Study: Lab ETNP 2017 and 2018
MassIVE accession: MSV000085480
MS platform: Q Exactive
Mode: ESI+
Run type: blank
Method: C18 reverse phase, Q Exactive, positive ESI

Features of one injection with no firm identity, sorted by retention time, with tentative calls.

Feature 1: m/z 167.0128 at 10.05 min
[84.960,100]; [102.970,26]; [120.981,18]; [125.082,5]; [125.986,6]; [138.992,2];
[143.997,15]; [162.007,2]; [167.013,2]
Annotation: Likely inorganic or metal-containing ion.

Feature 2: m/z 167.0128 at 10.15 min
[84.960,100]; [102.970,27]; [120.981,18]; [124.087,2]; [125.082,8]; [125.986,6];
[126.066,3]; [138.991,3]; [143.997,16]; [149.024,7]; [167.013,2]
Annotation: Likely inorganic or metal-containing ion.

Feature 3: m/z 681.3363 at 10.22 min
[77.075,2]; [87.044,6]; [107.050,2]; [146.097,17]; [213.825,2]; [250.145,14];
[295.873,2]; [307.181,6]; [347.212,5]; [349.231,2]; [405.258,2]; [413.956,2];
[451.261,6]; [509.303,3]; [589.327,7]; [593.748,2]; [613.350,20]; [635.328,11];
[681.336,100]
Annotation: C35H50N2NaO10+; most likely C35H50N2O10 as [M+Na]+. No structure assigned. Another ion of the same compound would help confirm this.
Fragment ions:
  87.044: C4H7O2+
  107.050: C7H7O+
  146.097: C10H12N+
  250.145: C14H20NO3+
  307.181: C20H23N2O+
  347.212: C23H27N2O+
  635.328: C34H48N2NaO8+
  681.336: precursor

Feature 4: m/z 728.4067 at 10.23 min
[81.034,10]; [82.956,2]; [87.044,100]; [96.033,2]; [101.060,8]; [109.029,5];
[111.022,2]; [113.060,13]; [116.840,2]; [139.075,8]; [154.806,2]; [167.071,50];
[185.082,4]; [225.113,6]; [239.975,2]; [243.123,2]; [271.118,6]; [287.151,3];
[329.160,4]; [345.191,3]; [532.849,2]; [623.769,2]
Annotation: Formula candidates: C33H62NO16+ 0.49. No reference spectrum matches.

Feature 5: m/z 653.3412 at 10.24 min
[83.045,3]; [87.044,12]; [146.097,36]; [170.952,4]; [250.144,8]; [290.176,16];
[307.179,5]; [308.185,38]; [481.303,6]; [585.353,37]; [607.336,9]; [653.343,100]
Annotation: Neutral losses: CH2O2 to 607.336. Formula candidates: C34H50N2NaO9+ 0.53. Top candidate: [M+Na]+ of C34H50N2O9. Assuming C34H50N2NaO9+: peaks explained: 607.336 C33H48N2NaO7+, 481.303 C27H42N2NaO4+, 308.185 C17H26NO4+, 290.176 C17H24NO3+, 250.144 C14H20NO3+, 146.097 C10H12N+, 87.044 C4H7O2+. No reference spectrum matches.

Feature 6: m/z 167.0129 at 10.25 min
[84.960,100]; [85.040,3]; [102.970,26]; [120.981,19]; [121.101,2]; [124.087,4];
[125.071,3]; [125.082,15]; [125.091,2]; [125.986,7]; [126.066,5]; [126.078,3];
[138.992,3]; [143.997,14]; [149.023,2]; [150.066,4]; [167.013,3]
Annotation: Likely inorganic or metal-containing ion.

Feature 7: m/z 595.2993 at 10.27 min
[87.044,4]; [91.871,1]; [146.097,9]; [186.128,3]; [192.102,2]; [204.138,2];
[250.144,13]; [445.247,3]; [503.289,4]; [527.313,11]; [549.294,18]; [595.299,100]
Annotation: Best ion formula, uncertain: C31H44N2NaO8+. Another ion of the same compound would help confirm this.
Fragment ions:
  87.044: C4H7O2+
  146.097: C10H12N+
  186.128: C13H16N+
  192.102: C11H14NO2+
  204.138: C13H18NO+
  250.144: C14H20NO3+
  527.313: C30H43N2O6+
  549.294: C30H42N2NaO6+
  595.299: precursor

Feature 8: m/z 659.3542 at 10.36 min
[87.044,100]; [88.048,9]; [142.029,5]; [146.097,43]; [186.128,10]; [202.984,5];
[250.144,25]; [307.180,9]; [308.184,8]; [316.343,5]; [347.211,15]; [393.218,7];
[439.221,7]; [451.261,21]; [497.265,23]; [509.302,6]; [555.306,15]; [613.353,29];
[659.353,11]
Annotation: C35H51N2O10+; most likely C35H50N2O10 as [M+H]+. No structure assigned.
Fragment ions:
  87.044: C4H7O2+
  146.097: C10H12N+
  186.128: C13H16N+
  250.144: C14H20NO3+
  307.180: C20H23N2O+
  347.211: C23H27N2O+
  393.218: C24H29N2O3+
  451.261: C27H35N2O4+
  497.265: C28H37N2O6+
  509.302: C30H41N2O5+
  555.306: C31H43N2O7+
  659.353: precursor

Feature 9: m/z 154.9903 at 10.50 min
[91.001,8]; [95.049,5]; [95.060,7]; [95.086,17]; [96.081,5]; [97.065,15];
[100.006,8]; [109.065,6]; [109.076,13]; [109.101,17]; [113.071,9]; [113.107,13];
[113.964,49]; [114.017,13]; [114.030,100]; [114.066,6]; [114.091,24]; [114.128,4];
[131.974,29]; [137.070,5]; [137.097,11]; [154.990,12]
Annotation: No formula scored well. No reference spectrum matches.

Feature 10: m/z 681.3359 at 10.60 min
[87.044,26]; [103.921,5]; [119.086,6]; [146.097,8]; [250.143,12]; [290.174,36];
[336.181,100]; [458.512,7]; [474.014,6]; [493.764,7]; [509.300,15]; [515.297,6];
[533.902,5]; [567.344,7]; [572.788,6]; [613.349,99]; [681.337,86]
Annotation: No formula scored well. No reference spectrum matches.

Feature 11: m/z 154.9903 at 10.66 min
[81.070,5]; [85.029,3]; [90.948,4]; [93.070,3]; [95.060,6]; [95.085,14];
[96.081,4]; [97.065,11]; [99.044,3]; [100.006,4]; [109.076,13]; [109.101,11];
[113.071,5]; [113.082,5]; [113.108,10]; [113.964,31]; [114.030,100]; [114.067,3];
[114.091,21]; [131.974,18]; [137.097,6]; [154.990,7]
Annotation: No formula scored well. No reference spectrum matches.

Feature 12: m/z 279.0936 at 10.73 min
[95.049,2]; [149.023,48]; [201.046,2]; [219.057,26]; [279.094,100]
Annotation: Best ion formula, uncertain: C8H15N4O7+.

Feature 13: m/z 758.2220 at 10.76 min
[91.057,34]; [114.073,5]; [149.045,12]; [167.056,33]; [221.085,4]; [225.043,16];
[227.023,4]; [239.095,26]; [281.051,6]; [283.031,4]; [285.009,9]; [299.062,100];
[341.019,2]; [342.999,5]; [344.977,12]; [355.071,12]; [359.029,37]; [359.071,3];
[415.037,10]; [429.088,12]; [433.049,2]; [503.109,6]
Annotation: Likely siloxane background ion.

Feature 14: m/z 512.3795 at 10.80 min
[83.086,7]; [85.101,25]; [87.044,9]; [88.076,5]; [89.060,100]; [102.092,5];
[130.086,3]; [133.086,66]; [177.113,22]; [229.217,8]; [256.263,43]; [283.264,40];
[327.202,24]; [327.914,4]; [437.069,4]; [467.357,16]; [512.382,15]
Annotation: Best ion formula, uncertain: C25H54NO9+. Likely class: Carboxylic acids and derivatives.
Fragment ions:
  83.086: C6H11+
  85.101: C6H13+
  87.044: C4H7O2+
  89.060: C4H9O2+
  133.086: C6H13O3+
  177.113: C8H17O4+
  229.217: C14H29O2+
  256.263: C16H34NO+
  327.202: C14H31O8+
  467.357: C24H51O8+
  512.382: precursor

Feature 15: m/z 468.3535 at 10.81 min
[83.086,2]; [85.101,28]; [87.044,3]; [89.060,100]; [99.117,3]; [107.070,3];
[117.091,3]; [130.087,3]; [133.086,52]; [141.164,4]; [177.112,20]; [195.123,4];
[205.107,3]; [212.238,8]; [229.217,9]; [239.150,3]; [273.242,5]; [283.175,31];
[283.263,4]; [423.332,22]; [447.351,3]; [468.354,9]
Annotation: C23H50NO8+; most likely C23H46O8 as [M+NH4]+. No structure assigned.
Candidates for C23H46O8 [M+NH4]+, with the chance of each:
  0.16 CCCCCCCCCCOCCOCCOCCOCCOCCOCC(=O)OC
  0.84 not listed
Fragment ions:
  85.101: C6H13+
  89.060: C4H9O2+
  133.086: C6H13O3+
  177.112: C8H17O4+
  195.123: C8H19O5+
  212.238: C14H30N+
  229.217: C14H29O2+
  273.242: C16H33O3+
  283.175: C12H27O7+
  423.332: C22H47O7+
  468.354: precursor

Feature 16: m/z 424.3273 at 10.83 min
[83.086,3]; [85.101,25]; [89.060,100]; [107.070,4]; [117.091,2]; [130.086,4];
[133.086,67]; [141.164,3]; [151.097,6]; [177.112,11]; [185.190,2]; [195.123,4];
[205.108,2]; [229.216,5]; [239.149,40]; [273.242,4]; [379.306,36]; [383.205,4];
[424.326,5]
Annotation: Best ion formula, uncertain: C21H46NO7+.
Candidates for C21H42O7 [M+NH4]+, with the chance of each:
  0.13 CCCCCCCCCCOCCOCCOCCOCCOCCOC=O (in silico)
  0.87 not listed
Fragment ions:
  85.101: C6H13+
  89.060: C4H9O2+
  133.086: C6H13O3+
  151.097: C6H15O4+
  177.112: C8H17O4+
  195.123: C8H19O5+
  229.216: C14H29O2+
  239.149: C10H23O6+
  379.306: C20H43O6+
  424.326: precursor

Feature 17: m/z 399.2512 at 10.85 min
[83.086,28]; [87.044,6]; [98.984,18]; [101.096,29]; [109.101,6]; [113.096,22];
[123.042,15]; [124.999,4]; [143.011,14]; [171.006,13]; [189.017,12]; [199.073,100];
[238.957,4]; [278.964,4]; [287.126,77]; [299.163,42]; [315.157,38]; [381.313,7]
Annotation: [M+H]+ of C18H39O7P, probably Tri(butoxyethyl)phosphate, CCCCOCCOP(=O)(OCCOCCCC)OCCOCCCC. Likely class: Organic phosphoric acids and derivatives.
Candidates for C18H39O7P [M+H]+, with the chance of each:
  0.87 Tri(butoxyethyl)phosphate, CCCCOCCOP(=O)(OCCOCCCC)OCCOCCCC
  0.13 not listed
Fragment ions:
  83.086: C6H11+
  87.044: C4H7O2+
  98.984: H4O4P+
  101.096: C6H13O+ (*CCOCCCC)
  109.101: C8H13+
  113.096: C7H13O+
  124.999: C2H6O4P+
  143.011: C2H8O5P+
  171.006: C3H8O6P+
  189.017: C3H10O7P+
  199.073: C6H16O5P+
  287.126: C10H24O7P+
  299.163: C12H28O6P+ (*OP(=O)(OCCOCCCC)OCCOCCCC)
  315.157: C12H28O7P+

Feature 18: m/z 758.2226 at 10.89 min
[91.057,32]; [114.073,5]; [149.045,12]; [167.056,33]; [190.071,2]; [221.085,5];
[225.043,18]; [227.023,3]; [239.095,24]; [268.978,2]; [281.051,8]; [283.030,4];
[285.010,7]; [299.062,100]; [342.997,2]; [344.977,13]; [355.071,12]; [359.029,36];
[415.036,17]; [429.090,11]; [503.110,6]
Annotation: Likely siloxane background ion.

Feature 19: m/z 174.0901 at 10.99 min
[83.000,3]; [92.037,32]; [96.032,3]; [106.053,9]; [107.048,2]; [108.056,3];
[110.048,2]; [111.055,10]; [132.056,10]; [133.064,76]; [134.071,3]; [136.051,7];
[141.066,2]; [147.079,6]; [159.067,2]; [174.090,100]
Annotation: No formula scored well. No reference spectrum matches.

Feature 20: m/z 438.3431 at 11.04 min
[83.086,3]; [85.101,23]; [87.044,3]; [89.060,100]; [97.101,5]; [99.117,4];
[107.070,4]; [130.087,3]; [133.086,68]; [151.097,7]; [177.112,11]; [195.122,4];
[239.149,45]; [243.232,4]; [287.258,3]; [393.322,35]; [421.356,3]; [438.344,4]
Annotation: Best ion formula, uncertain: C22H48NO7+. Another ion of the same compound would help confirm this.
Fragment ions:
  85.101: C6H13+
  89.060: C4H9O2+
  97.101: C7H13+
  107.070: C4H11O3+
  133.086: C6H13O3+
  151.097: C6H15O4+
  177.112: C8H17O4+
  195.122: C8H19O5+
  239.149: C10H23O6+
  243.232: C15H31O2+
  393.322: C21H45O6+
  438.344: precursor

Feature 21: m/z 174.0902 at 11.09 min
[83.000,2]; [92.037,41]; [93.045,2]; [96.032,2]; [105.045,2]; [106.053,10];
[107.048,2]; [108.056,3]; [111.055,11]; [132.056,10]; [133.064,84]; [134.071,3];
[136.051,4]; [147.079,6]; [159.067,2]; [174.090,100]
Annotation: No formula scored well. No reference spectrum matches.

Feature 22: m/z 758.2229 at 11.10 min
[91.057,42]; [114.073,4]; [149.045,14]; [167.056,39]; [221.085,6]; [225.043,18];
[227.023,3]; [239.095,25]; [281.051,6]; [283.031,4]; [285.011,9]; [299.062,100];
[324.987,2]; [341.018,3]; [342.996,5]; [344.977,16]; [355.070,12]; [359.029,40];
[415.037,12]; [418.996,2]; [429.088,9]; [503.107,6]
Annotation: Likely siloxane background ion.
